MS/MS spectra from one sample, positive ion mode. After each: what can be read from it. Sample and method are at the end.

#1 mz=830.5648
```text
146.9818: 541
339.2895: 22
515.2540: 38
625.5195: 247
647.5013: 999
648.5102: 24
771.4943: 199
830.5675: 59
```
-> Likely formula C46H82NO8P ([M+Na]+, ion C46H82NNaO8P+). Class: Glycerophospholipids. RT 18.8 min.
Peaks: m/z 146.9818 C2H5NaO4P+; m/z 625.5195 C41H69O4+; m/z 771.4943 C43H73NaO8P+; m/z 830.5675 C46H82NNaO8P+ precursor

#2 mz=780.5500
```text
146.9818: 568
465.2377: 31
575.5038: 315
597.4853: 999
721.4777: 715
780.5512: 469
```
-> Likely formula C42H80NO8P ([M+Na]+, ion C42H80NNaO8P+). Class: Glycerophospholipids. RT 18.8 min.
Peaks: m/z 146.9818 C2H5NaO4P+; m/z 575.5038 C37H67O4+; m/z 721.4777 C39H71NaO8P+; m/z 780.5512 C42H80NNaO8P+ precursor

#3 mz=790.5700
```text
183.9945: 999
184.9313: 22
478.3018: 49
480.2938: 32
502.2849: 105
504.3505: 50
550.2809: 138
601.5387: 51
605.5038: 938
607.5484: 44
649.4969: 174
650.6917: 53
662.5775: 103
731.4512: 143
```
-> Best ion formula, uncertain: C46H81NO7P+. This scan alone may not settle the call. RT 19.1 min.
Peaks: m/z 502.2849 C29H43O5P+•; m/z 605.5038 C38H70O3P+; m/z 649.4969 C39H70O5P+

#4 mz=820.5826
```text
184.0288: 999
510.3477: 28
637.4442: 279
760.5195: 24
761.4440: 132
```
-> Best ion formula, uncertain: C47H83NO8P+. RT 19.2 min.
Peaks: m/z 184.0288 C8H9O3P+•; m/z 637.4442 C36H64NO6P+•

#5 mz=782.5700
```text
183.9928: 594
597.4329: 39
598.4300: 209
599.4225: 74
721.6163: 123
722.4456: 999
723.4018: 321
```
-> Best ion formula, uncertain: C44H81NO8P+. This scan alone may not settle the call. Much of the strong signal is not assigned to this ion. RT 19.2 min.

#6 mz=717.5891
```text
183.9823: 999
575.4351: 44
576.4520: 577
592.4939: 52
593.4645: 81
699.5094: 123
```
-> Best ion formula, uncertain: C40H82N2O6P+. This scan alone may not settle the call. Much of the strong signal is not assigned to this ion. RT 19.3 min.

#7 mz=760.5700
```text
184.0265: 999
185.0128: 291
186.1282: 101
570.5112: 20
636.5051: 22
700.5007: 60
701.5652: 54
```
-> Best ion formula, uncertain: C45H78NO8+. This scan alone may not settle the call. Much of the strong signal is not assigned to this ion. RT 19.3 min.

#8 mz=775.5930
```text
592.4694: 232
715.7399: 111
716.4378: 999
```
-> Best ion formula, uncertain: C42H84N2O8P+. This scan alone may not settle the call. Much of the strong signal is not assigned to this ion. RT 19.3 min.

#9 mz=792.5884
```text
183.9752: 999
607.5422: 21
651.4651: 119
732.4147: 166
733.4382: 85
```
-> Best ion formula, uncertain: C46H83NO7P+. RT 19.4 min.

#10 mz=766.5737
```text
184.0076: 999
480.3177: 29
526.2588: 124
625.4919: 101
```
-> Likely the lipid PC 36:3 (C44H82NO8P, [M+H-H2O]+). RT 19.5 min.

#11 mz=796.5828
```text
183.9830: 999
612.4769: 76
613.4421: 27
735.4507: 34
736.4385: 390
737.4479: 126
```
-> Best ion formula, uncertain: C45H83NO8P+. Much of the strong signal is not assigned to this ion. RT 19.6 min.

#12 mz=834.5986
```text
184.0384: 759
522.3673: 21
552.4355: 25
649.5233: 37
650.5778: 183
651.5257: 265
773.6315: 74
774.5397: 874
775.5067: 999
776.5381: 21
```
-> Best ion formula, uncertain: C48H85NO8P+. This scan alone may not settle the call. RT 19.7 min.
Peaks: m/z 184.0384 C11H6NO2+; m/z 774.5397 C45H77NO7P+

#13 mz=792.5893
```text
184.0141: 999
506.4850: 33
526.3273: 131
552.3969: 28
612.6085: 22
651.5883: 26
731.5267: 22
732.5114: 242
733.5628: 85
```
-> Best ion formula, uncertain: C46H83NO7P+. This scan alone may not settle the call. RT 19.8 min.

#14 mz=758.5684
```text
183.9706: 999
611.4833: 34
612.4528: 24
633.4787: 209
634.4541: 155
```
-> Best ion formula, uncertain: C42H81NO8P+. This scan alone may not settle the call. Much of the strong signal is not assigned to this ion. RT 20.0 min.

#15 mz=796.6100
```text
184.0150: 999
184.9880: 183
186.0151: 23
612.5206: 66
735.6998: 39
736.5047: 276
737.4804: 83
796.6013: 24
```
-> A weak lead: PC O-38:5, C46H84NO7P, [M+H]+. The selected precursor is its M+2 isotope peak. RT 20.0 min.

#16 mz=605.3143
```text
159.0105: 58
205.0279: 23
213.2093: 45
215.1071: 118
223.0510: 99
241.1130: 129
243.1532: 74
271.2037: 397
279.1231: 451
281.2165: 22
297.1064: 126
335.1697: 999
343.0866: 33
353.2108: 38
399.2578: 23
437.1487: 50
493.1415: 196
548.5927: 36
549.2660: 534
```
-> Composition C33H51O6P2+; not identified further. This scan alone may not settle the call. RT 20.0 min.

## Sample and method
Species: Homo sapiens
Mass spectrometer: LTQ Velos ETD
Clinical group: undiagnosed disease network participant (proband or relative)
Material: blood plasma
Method: LC-MS/MS lipidomics, positive mode
Study: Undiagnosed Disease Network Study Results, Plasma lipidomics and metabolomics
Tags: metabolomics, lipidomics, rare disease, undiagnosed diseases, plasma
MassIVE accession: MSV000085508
